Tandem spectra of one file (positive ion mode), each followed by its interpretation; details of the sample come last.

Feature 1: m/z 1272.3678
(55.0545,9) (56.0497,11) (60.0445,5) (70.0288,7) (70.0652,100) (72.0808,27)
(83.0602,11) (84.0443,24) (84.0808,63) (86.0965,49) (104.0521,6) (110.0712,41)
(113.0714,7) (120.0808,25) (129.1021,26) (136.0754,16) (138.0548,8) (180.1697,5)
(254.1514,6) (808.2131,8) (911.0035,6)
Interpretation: By mass alone: 138.0548 C7H8NO2+, 136.0754 C8H10NO+, 113.0714 C5H9N2O+, 110.0712 C5H8N3+, 86.0965 C5H12N+, 84.0808 C5H10N+, 84.0443 C4H6NO+, 83.0602 C4H7N2+, 72.0808 C4H10N+, 70.0652 C4H8N+, 70.0288 C3H4NO+, 60.0445 C2H6NO+, 56.0497 C3H6N+, 55.0545 C4H7+. Commonly read as 136.0754 (tyrosine immonium), 110.0712 (histidine immonium), 86.0965 (leucine or isoleucine immonium), though other structures fit. No formula scored well. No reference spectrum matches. It comes off at 309 s.

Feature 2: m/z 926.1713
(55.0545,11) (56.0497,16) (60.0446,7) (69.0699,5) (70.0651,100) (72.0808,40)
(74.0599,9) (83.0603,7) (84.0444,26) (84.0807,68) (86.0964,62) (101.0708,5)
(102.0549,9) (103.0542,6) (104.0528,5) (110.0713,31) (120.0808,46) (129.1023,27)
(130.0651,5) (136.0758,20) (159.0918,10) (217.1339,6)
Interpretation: By mass alone: 159.0918 C10H11N2+, 136.0758 C8H10NO+, 110.0713 C5H8N3+, 103.0542 C8H7+, 102.0549 C4H8NO2+, 86.0964 C5H12N+, 84.0807 C5H10N+, 84.0444 C4H6NO+, 83.0603 C4H7N2+, 74.0599 C3H8NO+, 72.0808 C4H10N+, 70.0651 C4H8N+, 69.0699 C5H9+, 60.0446 C2H6NO+, 56.0497 C3H6N+, 55.0545 C4H7+. Commonly read as 136.0758 (tyrosine immonium), 110.0713 (histidine immonium), 86.0964 (leucine or isoleucine immonium), though other structures fit. No formula scored well. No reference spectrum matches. It comes off at 309 s.

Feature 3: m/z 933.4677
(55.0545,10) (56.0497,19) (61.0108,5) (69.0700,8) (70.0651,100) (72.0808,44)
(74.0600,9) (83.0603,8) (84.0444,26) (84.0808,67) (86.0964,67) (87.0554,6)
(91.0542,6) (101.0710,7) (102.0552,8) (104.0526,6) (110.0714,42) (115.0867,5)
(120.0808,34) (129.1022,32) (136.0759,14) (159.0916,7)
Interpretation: By mass alone: 159.0916 C10H11N2+, 136.0759 C8H10NO+, 110.0714 C5H8N3+, 102.0552 C4H8NO2+, 101.0710 C4H9N2O+, 91.0542 C7H7+, 87.0554 C3H7N2O+, 86.0964 C5H12N+, 84.0808 C5H10N+, 84.0444 C4H6NO+, 83.0603 C4H7N2+, 74.0600 C3H8NO+, 72.0808 C4H10N+, 70.0651 C4H8N+, 69.0700 C5H9+, 56.0497 C3H6N+, 55.0545 C4H7+. Commonly read as 110.0714 (histidine immonium), 86.0964 (leucine or isoleucine immonium), 84.0808 (lysine or pipecolate immonium), though other structures fit. No formula scored well. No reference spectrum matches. It comes off at 309 s.

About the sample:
Organism or sample type: Mus musculus
Mass spectrometer: Q Exactive
Material: liver
Extract: 70% methanol
Project: BAAT knockout mouse metabolome
MassIVE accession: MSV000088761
